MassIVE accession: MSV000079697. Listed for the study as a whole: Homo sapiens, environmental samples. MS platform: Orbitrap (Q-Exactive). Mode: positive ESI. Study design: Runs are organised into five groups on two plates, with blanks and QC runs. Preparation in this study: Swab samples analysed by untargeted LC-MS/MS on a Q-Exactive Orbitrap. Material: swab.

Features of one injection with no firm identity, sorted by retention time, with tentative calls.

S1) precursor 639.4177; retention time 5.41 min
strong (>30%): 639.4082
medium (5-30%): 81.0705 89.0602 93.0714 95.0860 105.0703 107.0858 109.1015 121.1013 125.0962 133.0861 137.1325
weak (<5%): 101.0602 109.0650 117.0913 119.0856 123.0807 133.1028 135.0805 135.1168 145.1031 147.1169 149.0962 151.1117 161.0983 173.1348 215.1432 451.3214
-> Low-mass fragments fit 137.1325 C10H17+, 109.1015 C8H13+, 107.0858 C8H11+, 95.0860 C7H11+, 89.0602 C4H9O2+. Commonly read as 89.0602 (polyethylene glycol unit), though other structures fit. Formula: undetermined. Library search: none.

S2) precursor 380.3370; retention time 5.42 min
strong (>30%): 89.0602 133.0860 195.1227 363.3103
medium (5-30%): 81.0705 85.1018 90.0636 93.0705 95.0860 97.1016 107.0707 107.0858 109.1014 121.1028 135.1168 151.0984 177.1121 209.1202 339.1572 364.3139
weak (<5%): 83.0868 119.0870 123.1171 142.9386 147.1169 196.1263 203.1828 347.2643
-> Mass differences fit NH3 to 363.3103. Likely 3,6,9,12-Tetraoxatetracosan-1-ol, CCCCCCCCCCCCOCCOCCOCCOCCO or a close isomer (C20H42O5, [M+NH4]+). Class: Organooxygen compounds.
Candidates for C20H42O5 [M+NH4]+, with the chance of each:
3,6,9,12-Tetraoxatetracosan-1-ol, CCCCCCCCCCCCOCCOCCOCCOCCO (78%)
2-[2-[2-[2-(3-methylundecoxy)ethoxy]ethoxy]ethoxy]ethanol, CCCCCCCCC(C)CCOCCOCCOCCOCCO (6%)
none of these (16%)

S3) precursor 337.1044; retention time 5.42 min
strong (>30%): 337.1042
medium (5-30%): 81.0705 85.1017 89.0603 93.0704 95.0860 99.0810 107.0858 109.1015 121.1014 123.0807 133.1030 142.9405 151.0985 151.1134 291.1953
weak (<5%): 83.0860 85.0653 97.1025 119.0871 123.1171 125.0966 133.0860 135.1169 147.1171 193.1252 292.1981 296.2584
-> Best ion formula, uncertain: C18H18NaO5+.

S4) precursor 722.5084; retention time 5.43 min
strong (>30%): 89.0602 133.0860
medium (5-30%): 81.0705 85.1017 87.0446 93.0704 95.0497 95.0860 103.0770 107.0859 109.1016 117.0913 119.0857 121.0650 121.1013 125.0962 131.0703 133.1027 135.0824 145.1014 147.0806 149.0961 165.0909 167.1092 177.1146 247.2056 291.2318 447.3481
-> Fragment formulas: 291.2318 C19H31O2+, 133.0860 C6H13O3+, 89.0602 C4H9O2+, 87.0446 C4H7O2+. Tentatively CCCCCCCCCc1ccc(OCCOCCOCCOCCOCCOCCOCCOCCOCCOCCOCCO)cc1 or a related isomer (C37H68O12, [M+NH4]+).
Candidates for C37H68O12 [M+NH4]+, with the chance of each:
CCCCCCCCCc1ccc(OCCOCCOCCOCCOCCOCCOCCOCCOCCOCCOCCO)cc1 (33%)
CCCCCCC(C)(C)c1ccc(OCCOCCOCCOCCOCCOCCOCCOCCOCCOCCOCCO)cc1 (9%)
CCC(C)CCC(CC)c1ccc(OCCOCCOCCOCCOCCOCCOCCOCCOCCOCCOCCO)cc1 (4%)
none of these (54%)

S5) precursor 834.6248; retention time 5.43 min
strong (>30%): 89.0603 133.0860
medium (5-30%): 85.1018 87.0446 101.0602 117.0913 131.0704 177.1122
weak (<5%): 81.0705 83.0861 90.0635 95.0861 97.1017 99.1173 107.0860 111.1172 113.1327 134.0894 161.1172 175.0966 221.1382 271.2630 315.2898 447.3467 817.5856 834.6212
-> Low-mass fragments fit 133.0860 C6H13O3+, 117.0913 C6H13O2+, 89.0603 C4H9O2+, 87.0446 C4H7O2+, 85.1018 C6H13+. Commonly read as 133.0860 (polyethylene glycol unit), 89.0603 (polyethylene glycol unit), though other structures fit. Formula: undetermined. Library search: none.

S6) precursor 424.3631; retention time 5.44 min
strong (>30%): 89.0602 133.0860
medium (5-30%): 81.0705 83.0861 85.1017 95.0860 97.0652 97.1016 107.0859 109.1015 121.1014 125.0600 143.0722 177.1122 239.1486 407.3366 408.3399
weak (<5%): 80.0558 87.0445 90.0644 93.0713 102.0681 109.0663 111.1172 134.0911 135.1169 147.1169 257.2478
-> Mass differences fit NH3 to 407.3366. Peaks explained: 407.3366 C22H47O6+, 239.1486 C10H23O6+, 85.1017 C6H13+. Likely Laureth-5, CCCCCCCCCCCCOCCOCCOCCOCCOCCO or a close isomer (C22H46O6, [M+NH4]+). Class: Organooxygen compounds.
Candidates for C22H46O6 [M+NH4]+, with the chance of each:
Laureth-5, CCCCCCCCCCCCOCCOCCOCCOCCOCCO (70%)
none of these (30%)

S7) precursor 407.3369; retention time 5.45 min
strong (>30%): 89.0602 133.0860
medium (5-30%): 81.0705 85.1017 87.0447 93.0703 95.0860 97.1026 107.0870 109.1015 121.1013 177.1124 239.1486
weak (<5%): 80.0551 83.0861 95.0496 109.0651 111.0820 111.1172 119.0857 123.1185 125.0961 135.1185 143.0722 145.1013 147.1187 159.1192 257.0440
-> Tentatively Laureth-5, CCCCCCCCCCCCOCCOCCOCCOCCOCCO or a related isomer (C22H46O6, [M+H]+). Class: Organooxygen compounds.
Candidates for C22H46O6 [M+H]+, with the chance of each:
Laureth-5, CCCCCCCCCCCCOCCOCCOCCOCCOCCO (70%)
CCCCCCCCC(C)CCOCCOCCOCCOCCOCCO (4%)
CCCCCCC(C)CCCCOCCOCCOCCOCCOCCO (3%)
none of these (23%)

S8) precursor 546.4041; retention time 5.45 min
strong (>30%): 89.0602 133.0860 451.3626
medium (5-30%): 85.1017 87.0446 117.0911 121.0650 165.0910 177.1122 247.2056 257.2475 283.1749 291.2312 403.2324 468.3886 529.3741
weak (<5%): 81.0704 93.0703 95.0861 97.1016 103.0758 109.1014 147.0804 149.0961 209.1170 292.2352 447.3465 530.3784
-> Low-mass fragments fit 133.0860 C6H13O3+, 121.0650 C8H9O+, 89.0602 C4H9O2+, 87.0446 C4H7O2+, 85.1017 C6H13+. Commonly read as 133.0860 (polyethylene glycol unit), 89.0602 (polyethylene glycol unit), though other structures fit. Formula: undetermined. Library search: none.

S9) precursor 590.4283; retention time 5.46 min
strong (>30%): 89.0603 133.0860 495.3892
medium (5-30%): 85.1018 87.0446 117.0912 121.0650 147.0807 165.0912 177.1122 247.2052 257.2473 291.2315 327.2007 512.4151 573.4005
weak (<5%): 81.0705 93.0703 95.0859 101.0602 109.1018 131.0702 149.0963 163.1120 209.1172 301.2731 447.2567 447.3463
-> Tentatively CCCCCCCCCc1ccc(OCCOCCOCCOCCOCCOCCOCCOCCO)cc1 or a related isomer (C31H56O9, [M+NH4]+). Class: Phenol ethers.
Candidates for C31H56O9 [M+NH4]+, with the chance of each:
CCCCCCCCCc1ccc(OCCOCCOCCOCCOCCOCCOCCOCCO)cc1 (34%)
CCCCCCCCCc1ccccc1OCCOCCOCCOCCOCCOCCOCCOCCO (7%)
CCCCCCC(C)(C)c1ccc(OCCOCCOCCOCCOCCOCCOCCOCCO)cc1 (4%)
none of these (55%)

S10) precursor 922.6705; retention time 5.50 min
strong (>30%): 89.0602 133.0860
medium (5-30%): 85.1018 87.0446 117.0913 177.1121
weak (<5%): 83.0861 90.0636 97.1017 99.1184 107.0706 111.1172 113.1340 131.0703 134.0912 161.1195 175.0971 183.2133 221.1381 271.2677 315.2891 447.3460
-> C45H96NO17+; most likely C45H92O17 as [M+NH4]+. No structure assigned. Class: Organooxygen compounds.
Candidates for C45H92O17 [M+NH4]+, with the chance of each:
CCCCCCCCCCOCC(C)OCC(C)OCC(C)OCCOCCOCCOCCOCCOCCOCCOCCOCCOCCOCCOCCOCCO (in silico) (17%)
none of these (83%)

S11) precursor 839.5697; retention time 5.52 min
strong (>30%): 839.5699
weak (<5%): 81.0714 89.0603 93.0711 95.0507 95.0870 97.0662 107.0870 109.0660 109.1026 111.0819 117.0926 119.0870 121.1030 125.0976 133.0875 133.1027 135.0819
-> Best ion formula, uncertain: C41H84NaO15+. Another ion of the same compound would help confirm this.

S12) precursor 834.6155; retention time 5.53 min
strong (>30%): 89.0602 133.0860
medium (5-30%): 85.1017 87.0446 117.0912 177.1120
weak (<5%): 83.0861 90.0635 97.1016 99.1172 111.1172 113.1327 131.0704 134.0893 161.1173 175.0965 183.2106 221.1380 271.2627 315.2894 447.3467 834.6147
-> Main product ions: 177.1120 C8H17O4+, 133.0860 C6H13O3+, 117.0912 C6H13O2+, 89.0602 C4H9O2+, 87.0446 C4H7O2+, 85.1017 C6H13+. Tentatively CCCCCCCCCCCCCOCCOCCOCCOCCOCCOCCOCCOCCOCCOCCOCCOCCOCCOCCO or a related isomer (C41H84O15, [M+NH4]+). Class: Organooxygen compounds.
Candidates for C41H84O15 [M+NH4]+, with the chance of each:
CCCCCCCCCCCCCOCCOCCOCCOCCOCCOCCOCCOCCOCCOCCOCCOCCOCCOCCO (37%)
CC(C)CCCCCCCCCCOCCOCCOCCOCCOCCOCCOCCOCCOCCOCCOCCOCCOCCOCCO (5%)
none of these (58%)

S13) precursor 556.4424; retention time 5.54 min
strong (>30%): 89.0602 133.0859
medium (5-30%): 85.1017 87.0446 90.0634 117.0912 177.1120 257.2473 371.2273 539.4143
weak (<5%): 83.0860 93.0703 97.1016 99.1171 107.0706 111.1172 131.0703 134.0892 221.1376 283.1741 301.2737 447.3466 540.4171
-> Assigned ions: 177.1120 C8H17O4+, 133.0859 C6H13O3+, 89.0602 C4H9O2+, 85.1017 C6H13+. Tentatively Octaethylene glycol monododecyl ether, CCCCCCCCCCCCOCCOCCOCCOCCOCCOCCOCCOCCO or a related isomer (C28H58O9, [M+NH4]+). Class: Organooxygen compounds.
Candidates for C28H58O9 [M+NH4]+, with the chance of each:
Octaethylene glycol monododecyl ether, CCCCCCCCCCCCOCCOCCOCCOCCOCCOCCOCCOCCO (58%)
none of these (42%)

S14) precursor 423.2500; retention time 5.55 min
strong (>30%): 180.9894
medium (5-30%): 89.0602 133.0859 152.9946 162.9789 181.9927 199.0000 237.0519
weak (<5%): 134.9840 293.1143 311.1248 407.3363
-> Fragment formulas: 180.9894 C4H6O6P+, 162.9789 C4H4O5P+. [M+H]+ of C20H39O7P, probably dibutyl 2-dibutoxyphosphorylbutanedioate, CCCCOC(=O)CC(C(=O)OCCCC)P(=O)(OCCCC)OCCCC.
Candidates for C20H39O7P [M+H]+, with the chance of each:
dibutyl 2-dibutoxyphosphorylbutanedioate, CCCCOC(=O)CC(C(=O)OCCCC)P(=O)(OCCCC)OCCCC (75%)
none of these (25%)

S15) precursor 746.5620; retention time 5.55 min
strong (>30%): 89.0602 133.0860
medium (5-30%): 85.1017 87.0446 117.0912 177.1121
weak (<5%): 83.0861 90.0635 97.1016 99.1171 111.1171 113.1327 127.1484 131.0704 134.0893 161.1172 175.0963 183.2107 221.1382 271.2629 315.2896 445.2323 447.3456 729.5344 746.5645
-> Tentatively CCCCCCCCCCCCCOCCOCCOCCOCCOCCOCCOCCOCCOCCOCCOCCOCCO or a related isomer (C37H76O13, [M+NH4]+).
Candidates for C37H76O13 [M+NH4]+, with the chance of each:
CCCCCCCCCCCCCOCCOCCOCCOCCOCCOCCOCCOCCOCCOCCOCCOCCO (37%)
CC(C)CCCCCCCCCCOCCOCCOCCOCCOCCOCCOCCOCCOCCOCCOCCOCCO (4%)
none of these (59%)

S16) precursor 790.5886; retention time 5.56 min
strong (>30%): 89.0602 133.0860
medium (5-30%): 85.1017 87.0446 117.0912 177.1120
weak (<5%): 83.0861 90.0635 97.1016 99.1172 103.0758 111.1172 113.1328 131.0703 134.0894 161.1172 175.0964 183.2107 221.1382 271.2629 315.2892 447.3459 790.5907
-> C39H84NO14+; most likely C39H80O14 as [M+NH4]+. No structure assigned.
Candidates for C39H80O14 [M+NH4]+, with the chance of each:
CCCCCCCCCCCCCOCCOCCOCCOCCOCCOCCOCCOCCOCCOCCOCCOCCOCCO (45%)
CC(C)CCCCCCCCCCOCCOCCOCCOCCOCCOCCOCCOCCOCCOCCOCCOCCOCCO (5%)
none of these (50%)

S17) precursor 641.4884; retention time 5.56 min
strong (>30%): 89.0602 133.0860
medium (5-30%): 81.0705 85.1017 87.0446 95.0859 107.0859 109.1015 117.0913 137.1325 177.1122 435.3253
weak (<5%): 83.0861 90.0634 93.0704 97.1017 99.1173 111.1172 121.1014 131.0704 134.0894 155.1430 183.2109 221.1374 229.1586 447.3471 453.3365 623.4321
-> Low-mass fragments fit 137.1325 C10H17+, 133.0860 C6H13O3+, 89.0602 C4H9O2+, 87.0446 C4H7O2+, 85.1017 C6H13+. Commonly read as 133.0860 (polyethylene glycol unit), 89.0602 (polyethylene glycol unit), though other structures fit. Formula: undetermined. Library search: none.

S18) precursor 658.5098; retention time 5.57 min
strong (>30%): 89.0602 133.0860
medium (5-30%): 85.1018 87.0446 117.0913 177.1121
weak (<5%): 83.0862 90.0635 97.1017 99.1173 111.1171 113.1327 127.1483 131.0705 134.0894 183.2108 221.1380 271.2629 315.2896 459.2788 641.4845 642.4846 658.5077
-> Assigned ions: 177.1121 C8H17O4+, 133.0860 C6H13O3+, 117.0913 C6H13O2+, 89.0602 C4H9O2+, 87.0446 C4H7O2+, 85.1018 C6H13+. Tentatively C13-Alcohol-10-ethoxylate, CCCCCCCCCCCCCOCCOCCOCCOCCOCCOCCOCCOCCOCCOCCO or a related isomer (C33H68O11, [M+NH4]+). Class: Organooxygen compounds.
Candidates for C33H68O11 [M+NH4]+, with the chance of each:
C13-Alcohol-10-ethoxylate, CCCCCCCCCCCCCOCCOCCOCCOCCOCCOCCOCCOCCOCCOCCO (41%)
CC(C)CCCCCCCCCCOCCOCCOCCOCCOCCOCCOCCOCCOCCOCCO (5%)
none of these (54%)

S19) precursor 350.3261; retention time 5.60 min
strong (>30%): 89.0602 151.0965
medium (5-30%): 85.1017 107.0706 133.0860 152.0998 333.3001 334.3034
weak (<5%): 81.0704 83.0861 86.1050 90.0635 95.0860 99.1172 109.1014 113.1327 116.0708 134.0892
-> Mass differences fit NH3 to 333.3001. Tentatively 2-[2-(2-tridecoxyethoxy)ethoxy]ethanol, CCCCCCCCCCCCCOCCOCCOCCO or a related isomer (C19H40O4, [M+NH4]+). Class: Organooxygen compounds.
Candidates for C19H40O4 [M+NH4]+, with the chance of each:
2-[2-(2-tridecoxyethoxy)ethoxy]ethanol, CCCCCCCCCCCCCOCCOCCOCCO (56%)
2-[2-[2-(11-methyldodecoxy)ethoxy]ethoxy]ethanol, CC(C)CCCCCCCCCCOCCOCCOCCO (7%)
none of these (37%)
